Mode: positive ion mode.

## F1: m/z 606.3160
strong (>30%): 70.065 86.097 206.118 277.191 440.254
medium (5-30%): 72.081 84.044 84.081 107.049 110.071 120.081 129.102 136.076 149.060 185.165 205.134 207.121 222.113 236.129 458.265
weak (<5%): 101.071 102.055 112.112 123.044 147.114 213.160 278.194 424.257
Best ion formula, uncertain: C29H44N5O9+. A better scan would help confirm this. Estimated probability 0.67. It comes off at 3.6 min.

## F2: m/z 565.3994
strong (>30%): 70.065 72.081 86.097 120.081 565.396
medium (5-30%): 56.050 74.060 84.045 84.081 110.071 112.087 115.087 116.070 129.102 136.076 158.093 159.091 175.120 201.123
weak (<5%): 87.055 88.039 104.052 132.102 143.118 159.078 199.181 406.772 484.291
Fragments with one fitting formula: 120.081 C8H10N+, 86.097 C5H12N+, 70.065 C4H8N+. Commonly read as 120.081 (phenylalanine immonium), 86.097 (leucine or isoleucine immonium), 70.065 (proline immonium), though other structures fit. It comes off at 3.6 min.

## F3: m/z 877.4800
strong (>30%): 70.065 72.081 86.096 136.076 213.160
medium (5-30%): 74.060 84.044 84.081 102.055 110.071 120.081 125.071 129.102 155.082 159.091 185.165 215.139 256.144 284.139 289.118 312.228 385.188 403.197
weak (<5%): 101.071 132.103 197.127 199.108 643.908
Tentatively Spinorphin, CC(C)CC(N)C(=O)NC(C(=O)NC(C(=O)NC(Cc1ccc(O)cc1)C(=O)N1CCCC1C(=O)NC(Cc1c[nH]c2ccccc12)C(=O)NC(C(=O)O)C(C)O)C(C)C)C(C)C or a related isomer (C45H64N8O10, [M+H]+). Likely class: Polypeptides. Estimated probability 0.69. It comes off at 3.6 min.
Structure candidates for C45H64N8O10 [M+H]+, most likely first: Spinorphin, CC(C)CC(N)C(=O)NC(C(=O)NC(C(=O)NC(Cc1ccc(O)cc1)C(=O)N1CCCC1C(=O)NC(Cc1c[nH]c2ccccc12)C(=O)NC(C(=O)O)C(C)O)C(C)C)C(C)C 69%; something else 31%

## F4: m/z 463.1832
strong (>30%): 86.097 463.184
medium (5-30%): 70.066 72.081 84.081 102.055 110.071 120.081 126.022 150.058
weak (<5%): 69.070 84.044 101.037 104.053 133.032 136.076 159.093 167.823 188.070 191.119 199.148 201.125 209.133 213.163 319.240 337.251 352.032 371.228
Tentatively Diferuloyl putrescine, COc1cc(C=CC(=O)NCCCCNC(=O)C=Cc2ccc(O)c(OC)c2)ccc1O (C24H28N2O6, [M+Na]+). Likely class: Cinnamic acids and derivatives. Estimated probability 0.63. It comes off at 3.6 min.
Structure candidates for C24H28N2O6 [M+Na]+, most likely first: Diferuloyl putrescine, COc1cc(C=CC(=O)NCCCCNC(=O)C=Cc2ccc(O)c(OC)c2)ccc1O 63%; COc1ccc(C=CC(=O)NCCCCNC(=O)C=Cc2ccc(OC)c(O)c2)cc1O 5%; something else 32%

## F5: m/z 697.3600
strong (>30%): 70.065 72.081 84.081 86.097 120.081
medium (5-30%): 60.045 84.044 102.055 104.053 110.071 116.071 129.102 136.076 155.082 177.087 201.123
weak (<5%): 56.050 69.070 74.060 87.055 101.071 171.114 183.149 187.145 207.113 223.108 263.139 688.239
Fragments with one fitting formula: 86.097 C5H12N+, 72.081 C4H10N+, 70.065 C4H8N+. Commonly read as 86.097 (leucine or isoleucine immonium), 70.065 (proline immonium), though other structures fit. It comes off at 3.6 min.

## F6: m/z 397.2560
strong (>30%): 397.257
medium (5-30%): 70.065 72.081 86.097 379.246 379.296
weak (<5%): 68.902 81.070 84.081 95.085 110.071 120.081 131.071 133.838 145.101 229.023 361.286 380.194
Neutral losses: H2O to 379.246. Fragments with one fitting formula: 86.097 C5H12N+, 72.081 C4H10N+, 70.065 C4H8N+. Commonly read as 86.097 (leucine or isoleucine immonium), 70.065 (proline immonium), though other structures fit. Ranked ion formulas (unconfirmed): C18H33N6O4+, score 0.69. If right, neutral C18H32N6O4, [M+H]+. It comes off at 3.6 min.

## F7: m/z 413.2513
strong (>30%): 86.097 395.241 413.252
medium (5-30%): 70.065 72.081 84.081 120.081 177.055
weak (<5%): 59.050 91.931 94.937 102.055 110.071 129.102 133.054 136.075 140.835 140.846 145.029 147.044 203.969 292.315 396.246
Neutral losses: H2O to 395.241. Fragments with one fitting formula: 86.097 C5H12N+, 72.081 C4H10N+, 70.065 C4H8N+. Commonly read as 86.097 (leucine or isoleucine immonium), 70.065 (proline immonium), though other structures fit. Ranked ion formulas (unconfirmed): C18H33N6O5+, score 0.52. If right, neutral C18H32N6O5, [M+H]+. It comes off at 3.6 min.

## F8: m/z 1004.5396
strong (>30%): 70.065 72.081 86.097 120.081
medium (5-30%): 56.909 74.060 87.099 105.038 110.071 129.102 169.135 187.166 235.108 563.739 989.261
Fragments with one fitting formula: 120.081 C8H10N+, 86.097 C5H12N+, 70.065 C4H8N+. Commonly read as 120.081 (phenylalanine immonium), 86.097 (leucine or isoleucine immonium), 70.065 (proline immonium), though other structures fit. It comes off at 3.6 min.

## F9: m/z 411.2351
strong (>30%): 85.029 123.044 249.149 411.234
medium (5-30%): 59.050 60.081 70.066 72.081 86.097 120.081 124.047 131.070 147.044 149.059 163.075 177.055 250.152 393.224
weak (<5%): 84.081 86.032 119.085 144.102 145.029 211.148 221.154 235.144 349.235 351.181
Neutral losses: H2O to 393.224. Fragments with one fitting formula: 123.044 C7H7O2+, 85.029 C4H5O2+, 60.081 C3H10N+. Commonly read as 85.029 (the acylcarnitine marker), though other structures fit. It comes off at 3.7 min.

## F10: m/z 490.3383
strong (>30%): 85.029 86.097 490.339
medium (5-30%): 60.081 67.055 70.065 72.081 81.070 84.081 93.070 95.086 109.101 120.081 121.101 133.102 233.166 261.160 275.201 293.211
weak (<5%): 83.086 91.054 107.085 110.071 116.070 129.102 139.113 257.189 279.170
Tentatively the lipid CAR 18:1;O4 (C25H47NO8, [M+H]+). A better scan would help confirm this. Estimated probability 0.81. It comes off at 3.7 min.

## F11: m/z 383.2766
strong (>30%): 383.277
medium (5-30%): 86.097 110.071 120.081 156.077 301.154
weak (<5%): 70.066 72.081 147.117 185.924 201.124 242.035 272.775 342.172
Fragments with one fitting formula: 156.077 C6H10N3O2+, 110.071 C5H8N3+, 86.097 C5H12N+. Commonly read as 110.071 (histidine immonium), 86.097 (leucine or isoleucine immonium), though other structures fit. It comes off at 3.7 min.

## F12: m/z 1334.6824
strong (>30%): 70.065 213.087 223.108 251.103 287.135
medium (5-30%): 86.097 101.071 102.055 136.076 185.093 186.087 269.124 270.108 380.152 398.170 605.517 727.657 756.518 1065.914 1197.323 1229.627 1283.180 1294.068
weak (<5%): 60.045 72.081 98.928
Fragments with one fitting formula: 136.076 C8H10NO+, 86.097 C5H12N+, 70.065 C4H8N+. Commonly read as 136.076 (tyrosine immonium), 86.097 (leucine or isoleucine immonium), 70.065 (proline immonium), though other structures fit. It comes off at 3.7 min.

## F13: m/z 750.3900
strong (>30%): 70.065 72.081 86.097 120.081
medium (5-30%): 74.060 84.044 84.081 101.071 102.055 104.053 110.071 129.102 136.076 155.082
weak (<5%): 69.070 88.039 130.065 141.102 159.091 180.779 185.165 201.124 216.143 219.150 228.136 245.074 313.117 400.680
Fragments with one fitting formula: 86.097 C5H12N+, 72.081 C4H10N+, 70.065 C4H8N+. Commonly read as 86.097 (leucine or isoleucine immonium), 70.065 (proline immonium), though other structures fit. It comes off at 3.8 min.

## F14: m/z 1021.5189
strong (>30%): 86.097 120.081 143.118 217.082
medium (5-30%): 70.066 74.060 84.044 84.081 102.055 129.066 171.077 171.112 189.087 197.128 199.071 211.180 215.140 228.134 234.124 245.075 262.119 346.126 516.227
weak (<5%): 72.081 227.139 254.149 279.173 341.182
Best ion formula, uncertain: C46H73N10O16+. Estimated probability 0.69. It comes off at 3.8 min.

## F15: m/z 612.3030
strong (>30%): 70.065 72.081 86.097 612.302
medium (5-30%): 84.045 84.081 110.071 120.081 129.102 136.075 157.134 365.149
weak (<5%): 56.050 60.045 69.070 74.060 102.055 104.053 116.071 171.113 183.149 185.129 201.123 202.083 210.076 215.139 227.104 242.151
Fragments with one fitting formula: 86.097 C5H12N+, 72.081 C4H10N+, 70.065 C4H8N+. Commonly read as 86.097 (leucine or isoleucine immonium), 70.065 (proline immonium), though other structures fit. It comes off at 3.8 min.

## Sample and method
Organism or sample type: Mus musculus
Acquired on: Q Exactive
Sample: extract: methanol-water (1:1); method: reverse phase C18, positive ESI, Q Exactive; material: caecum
Data set: ABX 3D Mouse Plates 1-16
Keywords: 3DMouse
MassIVE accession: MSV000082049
